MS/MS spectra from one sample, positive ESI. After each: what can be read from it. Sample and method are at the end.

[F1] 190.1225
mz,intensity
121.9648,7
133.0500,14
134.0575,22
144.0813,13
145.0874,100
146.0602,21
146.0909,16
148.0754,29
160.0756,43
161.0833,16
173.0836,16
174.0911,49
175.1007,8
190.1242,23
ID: Likely formula C12H15NO ([M+H]+, ion C12H16NO+). It comes off at 13.5 min.
Ranked candidates for C12H15NO [M+H]+: 2,2,4-trimethyl-1H-quinolin-6-ol, CC1=CC(C)(C)Nc2ccc(O)cc21, p=0.17; 2,2,4-trimethyl-1H-quinolin-7-ol, CC1=CC(C)(C)Nc2cc(O)ccc21, p=0.07; none of these, p=0.76
Peak formulas, by exact mass: m/z 144.0813 C10H10N+ (C2H6O lost); m/z 146.0602 C9H8NO+ (C3H8 lost); m/z 148.0754 C9H10NO+ (C3H6 lost); m/z 160.0756 C10H10NO+ (C2H6 lost); m/z 161.0833 C10H11NO+•; m/z 174.0911 C11H12NO+ (CH4 lost); m/z 190.1242 C12H16NO+ precursor

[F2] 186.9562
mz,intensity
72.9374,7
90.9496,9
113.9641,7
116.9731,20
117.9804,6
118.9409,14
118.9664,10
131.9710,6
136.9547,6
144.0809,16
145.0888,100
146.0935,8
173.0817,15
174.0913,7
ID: Reads as inorganic or metal-containing ion. A better scan would help confirm this. It comes off at 13.4 min.

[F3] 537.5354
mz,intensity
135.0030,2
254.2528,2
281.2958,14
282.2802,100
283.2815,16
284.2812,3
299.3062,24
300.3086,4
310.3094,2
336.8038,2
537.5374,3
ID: Tentatively N-[2-(hexadecanoylamino)ethyl]hexadecanamide, CCCCCCCCCCCCCCCC(=O)NCCNC(=O)CCCCCCCCCCCCCCC or a related isomer (C34H68N2O2, [M+H]+). Likely class: Fatty Acyls. It comes off at 12.0 min.
Ranked candidates for C34H68N2O2 [M+H]+: N-[2-(hexadecanoylamino)ethyl]hexadecanamide, CCCCCCCCCCCCCCCC(=O)NCCNC(=O)CCCCCCCCCCCCCCC, p=0.68; none of these, p=0.32
Peak formulas, by exact mass: m/z 281.2958 C18H37N2+; m/z 282.2802 C18H36NO+; m/z 299.3062 C18H39N2O+; m/z 537.5374 C34H69N2O2+ precursor

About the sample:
Source given for the study: food metagenome
Acquired on: maXis
Sample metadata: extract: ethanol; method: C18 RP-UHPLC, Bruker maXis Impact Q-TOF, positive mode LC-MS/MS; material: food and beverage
Title: Global Foodomics dataset 3500
